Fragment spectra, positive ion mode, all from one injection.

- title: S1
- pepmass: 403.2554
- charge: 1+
    303.2393	1000 [C14H31N4O3+]
    185.1286	274 [C9H17N2O2+]
    304.2429	127
    201.1234	121 [C9H17N2O3+]
    403.2556	87 [C18H35N4O6+ (precursor)]
    168.1020	72 [C9H14NO2+]
    100.0394	47 [C4H6NO2+]
    103.1231	40
    285.1452	32
    102.0914	32
    267.1339	28
    301.1399	28
    219.1340	25
    165.1023	22
    171.1128	20
Interpretation: Likely formula C18H34N4O6 ([M+H]+, ion C18H35N4O6+). Likely class: Fatty Acyls. Eluted at 77 s.
Chance of each structure for C18H34N4O6 [M+H]+: 0.05 NCCCCCNC(=O)CCC(=O)NCCCCCN(O)C(=O)CCC(=O)O (in silico); 0.04 NCCCCCN(O)C(=O)CCC(=O)NCCCCCN(O)C(=O)CCC=O; 0.04 NCCCCCNC(=O)CCC(=O)N(O)CCCCCNC(=O)CCC(=O)O (in silico); 0.87 something else

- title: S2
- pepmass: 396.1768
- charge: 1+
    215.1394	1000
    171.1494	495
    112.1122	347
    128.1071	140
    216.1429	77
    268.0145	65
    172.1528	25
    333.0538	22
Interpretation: Formula candidates: C18H26N3O7+ (80% of fragment height). Top candidate: [M+H]+ of C18H25N3O7. Under C18H26N3O7+: main product ions: 215.1394 C10H19N2O3+, 171.1494 C9H19N2O+, 128.1071 C7H14NO+, 112.1122 C7H14N+. Eluted at 94 s.

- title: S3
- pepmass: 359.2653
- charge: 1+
    185.1287	1000 [C9H17N2O2+]
    168.1021	244 [C9H14NO2+]
    359.2658	235 [C17H35N4O4+ (precursor)]
    175.1444	134 [C8H19N2O2+]
    194.0814	124 [C10H12NO3+]
    100.0394	122 [C4H6NO2+]
    257.1499	76 [C12H21N2O4+]
    186.1321	62
    137.0236	51 [C7H5O3+]
    211.1081	32
    282.1819	23
Interpretation: Tentative composition C17H35N4O4+. Eluted at 96 s.

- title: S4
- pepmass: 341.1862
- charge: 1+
    341.1864	1000 [C20H25N2O3+ (precursor)]
    159.1494	343 [C8H19N2O+]
    128.1071	265 [C7H14NO+]
    166.0726	202
    152.0569	166
    214.0865	130 [C13H12NO2+]
    160.1528	61
    142.1228	49 [C8H16NO+]
    167.0759	42
    211.1443	33 [C11H19N2O2+]
    153.0601	26
    301.1418	20
    164.0344	17 [C8H6NO3+]
    167.0564	14
    263.1506	12
    183.1129	11
    153.0539	10
    197.1285	9
    136.0394	9
    167.0695	9
    129.1104	9
    254.1498	8
Interpretation: Tentative composition C20H25N2O3+. Eluted at 97 s.

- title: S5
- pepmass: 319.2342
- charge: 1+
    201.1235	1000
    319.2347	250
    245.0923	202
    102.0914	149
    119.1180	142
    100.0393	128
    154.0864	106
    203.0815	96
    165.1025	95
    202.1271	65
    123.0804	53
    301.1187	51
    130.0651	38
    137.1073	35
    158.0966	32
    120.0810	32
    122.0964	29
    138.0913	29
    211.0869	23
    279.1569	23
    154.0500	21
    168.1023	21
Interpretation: Low-mass fragments fit 154.0864 C8H12NO2+, 123.0804 C8H11O+, 119.1180 C5H15N2O+, 102.0914 C5H12NO+, 100.0393 C4H6NO2+. Formula candidates: C14H31N4O4+ (73% of fragment height). Eluted at 98 s.

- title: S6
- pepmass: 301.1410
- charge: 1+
    130.0653	1000 [C9H8N+]
    284.1033	954
    170.0603	563 [C11H8NO+]
    201.1236	454 [C9H17N2O3+]
    272.0921	272
    184.0971	259 [C9H14NO3+]
    239.0818	251
    165.1026	231 [C9H13N2O+]
    283.1292	219 [C13H19N2O5+]
    154.0864	192 [C8H12NO2+]
    100.0395	189 [C4H6NO2+]
    102.0915	182 [C5H12NO+]
    142.0865	162 [C7H12NO2+]
    261.1233	155
    208.0760	130
    273.0958	114
    242.0928	113
    226.0865	110
    236.0710	106
    187.0869	93 [C11H11N2O+]
    285.1071	90
    152.0708	90 [C8H10NO2+]
Interpretation: Tentative composition C13H21N2O6+. A better scan would help confirm this. Eluted at 100 s.

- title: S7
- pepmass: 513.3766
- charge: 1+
    513.3766	1000 [C25H49N6O5+ (precursor)]
    329.2553	534 [C16H33N4O3+]
    227.1394	479 [C11H19N2O3+]
    287.2446	434 [C14H31N4O2+]
    369.2503	405 [C18H33N4O4+]
    185.1288	392 [C9H17N2O2+]
    411.2608	369 [C20H35N4O5+]
    167.1182	227 [C9H15N2O+]
    351.2396	222 [C18H31N4O3+]
    267.1344	193 [C13H19N2O4+]
    168.1023	167 [C9H14NO2+]
    145.1337	136 [C7H17N2O+]
    495.3671	83 [C25H47N6O4+]
    128.1070	77 [C7H14NO+]
    215.1393	62 [C10H19N2O3+]
    229.1549	61 [C11H21N2O3+]
    330.2587	57
    100.0393	56 [C4H6NO2+]
    414.1568	55
    228.1429	53
    370.2538	53
    311.2444	43 [C16H31N4O2+]
Interpretation: Tentatively CC(=O)NCCCCCNC(=O)CCC(=O)NCCCCCNC(=O)CCC(=O)NCCCCCN (C25H48N6O5, [M+H]+). Eluted at 111 s.
Chance of each structure for C25H48N6O5 [M+H]+: 0.57 CC(=O)NCCCCCNC(=O)CCC(=O)NCCCCCNC(=O)CCC(=O)NCCCCCN; 0.43 something else

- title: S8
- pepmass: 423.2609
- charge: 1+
    305.1500	1000 [C16H21N2O4+]
    206.1179	384 [C12H16NO2+]
    306.1535	115
    423.2607	111 [C21H35N4O5+ (precursor)]
    168.1022	57 [C9H14NO2+]
    165.1026	50 [C9H13N2O+]
    100.0394	46 [C4H6NO2+]
    223.1446	40 [C12H19N2O2+]
    207.1214	33
    138.0552	23
Interpretation: Likely formula C21H34N4O5 ([M+H]+, ion C21H35N4O5+). Likely class: Polypeptides. A better scan would help confirm this. Eluted at 118 s.
Chance of each structure for C21H34N4O5 [M+H]+: 0.06 CCC(C)C(NC(=O)C1CCCN1)C(=O)N1CCCC1C(=O)N1CCCC1C(=O)O (in silico); 0.04 CC(C)CC(NC(=O)C1CCCN1)C(=O)N1CCCC1C(=O)N1CCCC1C(=O)O (in silico); 0.90 something else

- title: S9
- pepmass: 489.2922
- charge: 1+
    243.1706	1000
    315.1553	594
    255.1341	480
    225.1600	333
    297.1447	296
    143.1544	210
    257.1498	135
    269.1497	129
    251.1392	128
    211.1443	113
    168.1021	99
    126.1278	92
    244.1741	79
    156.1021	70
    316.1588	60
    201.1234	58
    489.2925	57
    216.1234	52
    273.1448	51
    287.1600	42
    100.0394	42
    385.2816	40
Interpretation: Low-mass fragments fit 156.1021 C8H14NO2+, 143.1544 C8H19N2+, 126.1278 C8H16N+. Formula candidates: C22H41N4O8+ (96% of fragment height). Eluted at 119 s.

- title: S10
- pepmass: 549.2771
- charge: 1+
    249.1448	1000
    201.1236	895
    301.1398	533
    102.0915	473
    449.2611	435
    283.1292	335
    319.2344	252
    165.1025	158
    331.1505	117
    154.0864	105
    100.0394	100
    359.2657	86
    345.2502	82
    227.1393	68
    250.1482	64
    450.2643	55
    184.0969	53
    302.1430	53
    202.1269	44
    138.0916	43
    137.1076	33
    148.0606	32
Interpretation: Low-mass fragments fit 165.1025 C9H13N2O+, 154.0864 C8H12NO2+, 102.0915 C5H12NO+, 100.0394 C4H6NO2+. Formula candidates: C23H41N4O11+ (92% of fragment height). Eluted at 121 s.

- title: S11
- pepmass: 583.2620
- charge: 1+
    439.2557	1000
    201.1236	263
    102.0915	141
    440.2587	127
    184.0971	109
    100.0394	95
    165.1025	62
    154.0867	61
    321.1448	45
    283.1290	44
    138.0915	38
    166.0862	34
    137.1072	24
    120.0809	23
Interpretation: Low-mass fragments fit 165.1025 C9H13N2O+, 154.0867 C8H12NO2+, 102.0915 C5H12NO+, 100.0394 C4H6NO2+. Formula candidates: C29H40N2NaO9+ (93% of fragment height). Eluted at 124 s.

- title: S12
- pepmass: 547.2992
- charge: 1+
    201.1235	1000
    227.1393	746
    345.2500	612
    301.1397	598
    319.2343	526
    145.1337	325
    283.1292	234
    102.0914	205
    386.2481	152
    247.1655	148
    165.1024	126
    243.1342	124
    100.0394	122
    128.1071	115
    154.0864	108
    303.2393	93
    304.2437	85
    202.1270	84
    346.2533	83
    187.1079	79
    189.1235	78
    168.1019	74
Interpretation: Low-mass fragments fit 165.1024 C9H13N2O+, 154.0864 C8H12NO2+, 145.1337 C7H17N2O+, 128.1071 C7H14NO+, 102.0914 C5H12NO+, 100.0394 C4H6NO2+. Eluted at 128 s.

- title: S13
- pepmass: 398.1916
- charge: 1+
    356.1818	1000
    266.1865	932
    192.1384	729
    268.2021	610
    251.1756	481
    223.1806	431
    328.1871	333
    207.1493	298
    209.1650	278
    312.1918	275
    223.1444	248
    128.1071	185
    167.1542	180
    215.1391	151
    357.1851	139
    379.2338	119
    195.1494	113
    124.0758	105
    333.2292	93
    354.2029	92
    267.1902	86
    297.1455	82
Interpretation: Neutral losses: C2H2O to 356.1818, C3H2O3 to 312.1918. Low-mass fragments fit 167.1542 C10H19N2+, 128.1071 C7H14NO+, 124.0758 C7H10NO+. Eluted at 130 s.

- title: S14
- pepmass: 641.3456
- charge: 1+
    641.3454	1000 [C27H50N6NaO10+ (precursor)]
    467.2085	383
    385.2031	317 [C12H29N6O8+]
    439.2136	270
    368.1763	130 [C10H27N5NaO8+]
    623.3353	117
    399.2182	69
    524.3027	54
    468.2111	49
    568.2926	48
    606.3080	40
    469.2241	39
    605.3234	38
    386.2073	37
    285.1029	29 [C19H13N2O+]
    440.2171	27
    303.1135	25
    581.3242	20
    624.3360	19
    578.3133	19
    564.2977	16
    481.2255	15
Interpretation: Tentatively Desferrioxamine G1, NCCCCCN(O)C(=O)CCC(O)=NCCCCCN(O)C(=O)CCC(O)=NCCCCCN(O)C(=O)CCC(=O)O or a related isomer (C27H50N6O10, [M+Na]+). This ion alone may not settle the call. Eluted at 138 s.

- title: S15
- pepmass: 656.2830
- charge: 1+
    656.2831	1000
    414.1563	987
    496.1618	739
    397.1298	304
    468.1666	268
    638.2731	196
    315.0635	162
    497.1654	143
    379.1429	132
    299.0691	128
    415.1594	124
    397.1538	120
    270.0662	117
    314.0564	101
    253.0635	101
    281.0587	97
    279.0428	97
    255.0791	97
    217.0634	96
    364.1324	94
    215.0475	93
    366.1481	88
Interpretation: Neutral losses: H2O to 638.2731. Formula candidates: C36H43NNaO9+ (100% of fragment height). Eluted at 139 s.

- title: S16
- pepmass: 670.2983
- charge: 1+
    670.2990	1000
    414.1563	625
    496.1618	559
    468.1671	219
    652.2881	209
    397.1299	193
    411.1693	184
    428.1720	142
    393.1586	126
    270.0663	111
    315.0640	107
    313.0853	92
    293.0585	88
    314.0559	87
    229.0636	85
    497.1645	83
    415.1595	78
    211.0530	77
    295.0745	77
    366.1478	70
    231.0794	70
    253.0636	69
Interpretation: Neutral losses: H2O to 652.2881. Formula candidates: C34H44N3O11+ (96% of fragment height). Eluted at 148 s.

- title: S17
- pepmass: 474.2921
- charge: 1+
    156.1021	1000 [C8H14NO2+]
    201.1234	757 [C9H17N2O3+]
    319.2342	267 [C14H31N4O4+]
    100.0393	198 [C4H6NO2+]
    165.1024	57 [C9H13N2O+]
    154.0863	54 [C8H12NO2+]
    283.1290	49 [C13H19N2O5+]
    102.0914	40
    157.1052	38
    274.2125	38
    202.1270	36
    356.2183	35
    119.1180	28
    183.1129	27
    175.1441	24
    227.1391	23
    257.1497	22
    300.1556	21
Interpretation: Tentative composition C21H40N5O7+. Eluted at 153 s.

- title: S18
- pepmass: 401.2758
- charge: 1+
    227.1392	1000 [C11H19N2O3+]
    185.1286	340 [C9H17N2O2+]
    128.1070	206 [C7H14NO+]
    168.1021	81 [C9H14NO2+]
    228.1428	68
    257.1497	43 [C12H21N2O4+]
    186.1125	32
    293.1497	30
    201.1234	23
    100.0394	23
Interpretation: Likely formula C19H36N4O5 ([M+H]+, ion C19H37N4O5+). A better scan would help confirm this. Eluted at 153 s.

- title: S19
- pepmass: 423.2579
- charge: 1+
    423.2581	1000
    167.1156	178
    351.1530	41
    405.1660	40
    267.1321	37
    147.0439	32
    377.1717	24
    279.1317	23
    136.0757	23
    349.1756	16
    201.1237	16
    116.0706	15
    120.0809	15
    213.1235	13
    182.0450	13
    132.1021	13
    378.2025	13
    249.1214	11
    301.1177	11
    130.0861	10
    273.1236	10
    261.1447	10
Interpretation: Low-mass fragments fit 136.0757 C8H10NO+, 132.1021 C6H14NO2+, 130.0861 C6H12NO2+, 120.0809 C8H10N+, 116.0706 C5H10NO2+. Eluted at 154 s.

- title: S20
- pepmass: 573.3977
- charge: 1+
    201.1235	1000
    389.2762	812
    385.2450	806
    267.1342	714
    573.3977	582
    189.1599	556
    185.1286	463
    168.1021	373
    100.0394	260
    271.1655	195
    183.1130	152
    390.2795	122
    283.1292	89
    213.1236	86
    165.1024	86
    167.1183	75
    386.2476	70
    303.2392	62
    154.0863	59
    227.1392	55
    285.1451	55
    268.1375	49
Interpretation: Formula candidates: C27H53N6O7+ (96% of fragment height). Top candidate: [M+H]+ of C27H52N6O7. Under C27H53N6O7+: assigned ions: 389.2762 C18H37N4O5+, 385.2450 C18H33N4O5+, 303.2392 C14H31N4O3+, 283.1292 C13H19N2O5+, 271.1655 C13H23N2O4+, 267.1342 C13H19N2O4+, 227.1392 C11H19N2O3+, 213.1236 C10H17N2O3+, 201.1235 C9H17N2O3+, 189.1599 C9H21N2O2+, 185.1286 C9H17N2O2+, 183.1130 C9H15N2O2+, 168.1021 C9H14NO2+, 167.1183 C9H15N2O+, 165.1024 C9H13N2O+, 154.0863 C8H12NO2+, 100.0394 C4H6NO2+. Eluted at 156 s.

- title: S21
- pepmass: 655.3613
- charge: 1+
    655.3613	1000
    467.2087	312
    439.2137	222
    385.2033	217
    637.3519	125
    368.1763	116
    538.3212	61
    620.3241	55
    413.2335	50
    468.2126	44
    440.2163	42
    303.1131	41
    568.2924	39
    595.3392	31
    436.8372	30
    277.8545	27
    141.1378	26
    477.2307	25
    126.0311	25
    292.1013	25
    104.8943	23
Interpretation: Neutral losses: H2O to 637.3519, H2O + NH3 to 620.3241, C2H4O2 to 595.3392. Eluted at 157 s.

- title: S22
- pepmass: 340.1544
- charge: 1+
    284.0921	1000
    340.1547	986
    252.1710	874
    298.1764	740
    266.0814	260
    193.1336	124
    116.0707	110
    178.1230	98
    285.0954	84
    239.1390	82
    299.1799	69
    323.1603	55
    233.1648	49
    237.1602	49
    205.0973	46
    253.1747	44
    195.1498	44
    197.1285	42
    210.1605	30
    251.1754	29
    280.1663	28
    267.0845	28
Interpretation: Likely formula C20H21NO4 ([M+H]+, ion C20H22NO4+). Eluted at 164 s.

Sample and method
Species: Mucilaginibacter sp. YR332
Acquired on: Q Exactive
Run details: extract: methanol-water (1:1); method: C18 reverse phase, positive mode, Q Exactive; strain: Mucilaginibacter sp. YR332; medium: R2A; material: culture supernatant
Data set: Populus trees 153 microbial isolates
